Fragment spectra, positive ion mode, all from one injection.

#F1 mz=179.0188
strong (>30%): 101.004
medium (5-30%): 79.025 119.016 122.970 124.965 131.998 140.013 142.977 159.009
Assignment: Best ion formula, uncertain: C4H12NaO2S2+. Elutes at 0.6 min.
Peak assignments: 101.004 C2H6NaOS+

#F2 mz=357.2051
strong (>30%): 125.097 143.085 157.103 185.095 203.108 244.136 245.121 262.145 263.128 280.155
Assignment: [M+NH4]+ of C17H25NO6; best candidate, uncertain: Acetoxycycloheximide, CC(=O)OC1(C)CC(C)C(=O)C(C(O)CC2CC(=O)NC(=O)C2)C1. Elutes at 2.3 min.
Peak assignments: 125.097 C8H13O+; 143.085 C11H11+; 157.103 C12H13+; 185.095 C13H13O+; 244.136 C15H18NO2+; 262.145 C15H20NO3+; 263.128 C15H19O4+; 280.155 C15H22NO4+
Candidates for C17H25NO6 [M+NH4]+, with the chance of each: Acetoxycycloheximide, CC(=O)OC1(C)CC(C)C(=O)C(C(O)CC2CC(=O)NC(=O)C2)C1 (0.69); something else (0.31)

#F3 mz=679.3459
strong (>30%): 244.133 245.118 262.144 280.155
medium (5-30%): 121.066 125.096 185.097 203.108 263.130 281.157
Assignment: Likely formula C34H47NO12 ([M+NH4]+, ion C34H51N2O12+). Elutes at 2.4 min.
Peak assignments: 121.066 C8H9O+; 125.096 C8H13O+; 185.097 C13H13O+; 203.108 C13H15O2+; 244.133 C15H18NO2+; 245.118 C15H17O3+; 262.144 C15H20NO3+; 263.130 C15H19O4+; 280.155 C15H22NO4+

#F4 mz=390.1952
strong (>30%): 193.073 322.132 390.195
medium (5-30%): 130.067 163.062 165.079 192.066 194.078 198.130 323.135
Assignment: [M+H]+ of C22H23N5O2, probably Roquefortine C, C=CC(C)(C)C12CC3C(O)=NC(=Cc4cnc[nH]4)C(=O)N3C1Nc1ccccc12. Likely class: Indoles and derivatives. Elutes at 2.7 min.
Peak assignments: 130.067 C9H8N+; 163.062 C7H7N4O+; 193.073 C8H9N4O2+; 198.130 C14H16N+; 390.195 C22H24N5O2+ precursor
Candidates for C22H23N5O2 [M+H]+, with the chance of each: Roquefortine C, C=CC(C)(C)C12CC3C(O)=NC(=Cc4cnc[nH]4)C(=O)N3C1Nc1ccccc12 (0.87); something else (0.13)

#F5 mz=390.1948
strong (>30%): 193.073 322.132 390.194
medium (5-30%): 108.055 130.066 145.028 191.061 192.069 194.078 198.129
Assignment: Likely formula C22H23N5O2 ([M+H]+, ion C22H24N5O2+). Elutes at 2.7 min.
Peak assignments: 108.055 C5H6N3+; 130.066 C9H8N+; 145.028 C9H5O2+; 191.061 C13H7N2+; 193.073 C8H9N4O2+; 198.129 C14H16N+; 390.194 C22H24N5O2+ precursor
Candidates for C22H23N5O2 [M+H]+, with the chance of each: Roquefortine C, C=CC(C)(C)C12CC3C(O)=NC(=Cc4cnc[nH]4)C(=O)N3C1Nc1ccccc12 (0.56); something else (0.44)

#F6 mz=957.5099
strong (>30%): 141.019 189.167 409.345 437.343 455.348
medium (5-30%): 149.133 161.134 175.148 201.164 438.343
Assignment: Best ion formula, uncertain: C48H77O19+. Elutes at 3.0 min.
Peak assignments: 141.019 C6H5O4+; 149.133 C11H17+; 161.134 C12H17+; 175.148 C13H19+; 201.164 C15H21+; 409.345 C29H45O+; 455.348 C30H47O3+

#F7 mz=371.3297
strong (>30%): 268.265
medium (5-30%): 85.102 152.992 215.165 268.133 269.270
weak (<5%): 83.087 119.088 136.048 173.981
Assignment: Best ion formula, uncertain: C21H43N2O3+. Elutes at 3.4 min.
Peak assignments: 85.102 C6H13+; 215.165 C12H23O3+; 268.265 C17H34NO+

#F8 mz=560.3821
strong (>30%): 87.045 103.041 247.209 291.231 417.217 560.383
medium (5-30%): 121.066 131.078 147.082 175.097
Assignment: [M+NH4]+ of C29H50O9; a weak lead is CCCCCCCCCc1ccc(OCCOCCOCCOCCOCCOCCOCC(=O)O)cc1 or something close to it. Elutes at 4.1 min.
Peak assignments: 87.045 C4H7O2+; 103.041 C4H7O3+; 121.066 C8H9O+; 147.082 C10H11O+; 175.097 C8H15O4+; 291.231 C19H31O2+; 417.217 C20H33O9+; 560.383 C29H54NO9+ precursor
Candidates for C29H50O9 [M+NH4]+, with the chance of each: CCCCCCCCCc1ccc(OCCOCCOCCOCCOCCOCCOCC(=O)O)cc1 (0.26); CCC(C)CCC(CC)c1ccc(OCCOCCOCCOCCOCCOCCOCC(=O)O)cc1 (0.10); CCCCCCC(C)(C)c1ccc(OCCOCCOCCOCCOCCOCCOCC(=O)O)cc1 (in silico) (0.03); something else (0.61)

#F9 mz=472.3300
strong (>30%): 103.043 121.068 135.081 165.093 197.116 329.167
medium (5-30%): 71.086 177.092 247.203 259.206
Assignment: Best ion formula, uncertain: C25H46NO7+. A better scan would help confirm this. Elutes at 4.1 min.
Peak assignments: 71.086 C5H11+; 135.081 C9H11O+; 165.093 C10H13O2+; 177.092 C11H13O2+; 197.116 C11H17O3+; 259.206 C18H27O+

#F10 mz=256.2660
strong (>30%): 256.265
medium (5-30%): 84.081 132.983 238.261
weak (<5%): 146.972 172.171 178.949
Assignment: Best ion formula, uncertain: C16H34NO+. A better scan would help confirm this. Elutes at 5.0 min.

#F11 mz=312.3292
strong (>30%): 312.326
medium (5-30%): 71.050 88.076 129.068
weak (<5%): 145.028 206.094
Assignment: Best ion formula, uncertain: C20H42NO+. A better scan would help confirm this. Elutes at 5.1 min.
Peak assignments: 71.050 C4H7O+; 88.076 C4H10NO+; 312.326 C20H42NO+ precursor
Candidates for C20H41NO [M+H]+, with the chance of each: N-butylhexadecanamide, CCCCCCCCCCCCCCCC(=O)NCCCC (0.31); something else (0.69)

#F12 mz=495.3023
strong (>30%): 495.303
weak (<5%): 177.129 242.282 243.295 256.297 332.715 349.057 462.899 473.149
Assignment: Best ion formula, uncertain: C29H45NaO3P+. This ion alone may not settle the call. Elutes at 5.2 min.

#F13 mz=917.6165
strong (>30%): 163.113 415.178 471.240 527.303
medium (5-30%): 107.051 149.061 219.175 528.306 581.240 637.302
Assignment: [M+H]+ of C56H84O10, probably CC(C)(C)c1cc(CCC(=O)OCC(CO)(COC(=O)CCc2cc(C(C)(C)C)c(O)c(C(C)(C)C)c2)COC(=O)CCc2cc(C(C)(C)C)c(O)c(C(C)(C)C)c2)cc(C(C)(C)C)c1O. Elutes at 5.4 min.
Peak assignments: 107.051 C7H7O+ hydroxybenzyl; 149.061 C9H9O2+; 163.113 C11H15O+; 219.175 C15H23O+; 415.178 C23H27O7+; 471.240 C27H35O7+; 527.303 C31H43O7+; 581.240 C32H37O10+; 637.302 C36H45O10+
Candidates for C56H84O10 [M+H]+, with the chance of each: CC(C)(C)c1cc(CCC(=O)OCC(CO)(COC(=O)CCc2cc(C(C)(C)C)c(O)c(C(C)(C)C)c2)COC(=O)CCc2cc(C(C)(C)C)c(O)c(C(C)(C)C)c2)cc(C(C)(C)C)c1O (0.73); something else (0.27)

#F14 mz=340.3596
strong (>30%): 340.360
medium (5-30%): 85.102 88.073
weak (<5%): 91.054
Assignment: The ion is C22H46NO+. A better scan would help confirm this. Elutes at 5.4 min.

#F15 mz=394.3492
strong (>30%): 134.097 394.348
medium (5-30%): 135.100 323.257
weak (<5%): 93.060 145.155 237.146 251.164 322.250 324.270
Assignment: [M+H]+ of C28H43N; best candidate, uncertain: DODPA, CC(C)(C)CC(C)(C)c1ccc(Nc2ccc(C(C)(C)CC(C)(C)C)cc2)cc1. A better scan would help confirm this. Elutes at 5.6 min.
Peak assignments: 134.097 C9H12N+; 322.250 C23H32N+; 394.348 C28H44N+ precursor
Candidates for C28H43N [M+H]+, with the chance of each: DODPA, CC(C)(C)CC(C)(C)c1ccc(Nc2ccc(C(C)(C)CC(C)(C)C)cc2)cc1 (0.51); CCC(C)(C)C(C)(C)c1ccc(Nc2ccc(C(C)(C)C(C)(C)CC)cc2)cc1 (0.04); CCCCCC(C)(C)c1ccc(Nc2ccc(C(C)(C)CCCCC)cc2)cc1 (0.03); something else (0.42)

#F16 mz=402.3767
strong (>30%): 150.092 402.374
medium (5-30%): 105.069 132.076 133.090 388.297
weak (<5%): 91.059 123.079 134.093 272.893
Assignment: Best ion formula, uncertain: C27H48NO+. A better scan would help confirm this. Elutes at 5.8 min.
Peak assignments: 105.069 C8H9+; 123.079 C8H11O+; 150.092 C9H12NO+; 402.374 C27H48NO+ precursor
Candidates for C27H47NO [M+H]+, with the chance of each: N-octadecyl-3-phenylpropanamide, CCCCCCCCCCCCCCCCCCNC(=O)CCc1ccccc1 (0.11); CCCCCCCCCCCCCCCCCCNC(=O)c1ccc(CC)cc1 (in silico) (0.07); something else (0.82)

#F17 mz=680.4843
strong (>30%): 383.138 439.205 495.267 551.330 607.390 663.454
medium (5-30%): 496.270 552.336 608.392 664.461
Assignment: [M+NH4]+ of C42H63O4P, probably Tris(2,4-di-tert-butylphenyl)phosphate, CC(C)(C)c1ccc(OP(=O)(Oc2ccc(C(C)(C)C)cc2C(C)(C)C)Oc2ccc(C(C)(C)C)cc2C(C)(C)C)c(C(C)(C)C)c1. Elutes at 6.8 min.
Peak assignments: 383.138 C22H24O4P+; 439.205 C26H32O4P+; 495.267 C30H40O4P+; 551.330 C34H48O4P+; 607.390 C38H56O4P+; 663.454 C42H64O4P+
Candidates for C42H63O4P [M+NH4]+, with the chance of each: Tris(2,4-di-tert-butylphenyl)phosphate, CC(C)(C)c1ccc(OP(=O)(Oc2ccc(C(C)(C)C)cc2C(C)(C)C)Oc2ccc(C(C)(C)C)cc2C(C)(C)C)c(C(C)(C)C)c1 (0.84); something else (0.16)

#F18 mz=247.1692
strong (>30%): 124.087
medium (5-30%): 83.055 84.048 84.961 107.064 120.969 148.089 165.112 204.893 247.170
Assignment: Best ion formula, uncertain: C12H19N6+. A better scan would help confirm this. Elutes at 7.8 min.
Peak assignments: 124.087 C6H10N3+; 165.112 C8H13N4+

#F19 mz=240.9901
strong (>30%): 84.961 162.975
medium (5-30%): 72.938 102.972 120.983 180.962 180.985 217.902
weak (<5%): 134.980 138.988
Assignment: Likely inorganic or metal-containing ion. A better scan would help confirm this. Elutes at 7.9 min.

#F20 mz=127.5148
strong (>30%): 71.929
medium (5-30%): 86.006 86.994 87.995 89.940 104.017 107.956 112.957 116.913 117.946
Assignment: Likely inorganic or metal-containing ion. A better scan would help confirm this. Elutes at 7.9 min.

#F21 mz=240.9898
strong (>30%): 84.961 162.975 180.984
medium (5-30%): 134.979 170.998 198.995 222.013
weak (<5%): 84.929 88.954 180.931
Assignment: Likely inorganic or metal-containing ion. Elutes at 7.9 min.

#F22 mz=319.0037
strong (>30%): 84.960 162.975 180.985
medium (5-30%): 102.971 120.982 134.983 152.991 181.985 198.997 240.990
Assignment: Likely inorganic or metal-containing ion. Elutes at 8.0 min.

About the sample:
MS platform: Maxis II HD Bruker q-TOF
Sample metadata: run type: standard; material: 2-amino-3-[4-hydroxy-3-(3-methylbut-2-enyl)phenyl]propanoic acid
Study: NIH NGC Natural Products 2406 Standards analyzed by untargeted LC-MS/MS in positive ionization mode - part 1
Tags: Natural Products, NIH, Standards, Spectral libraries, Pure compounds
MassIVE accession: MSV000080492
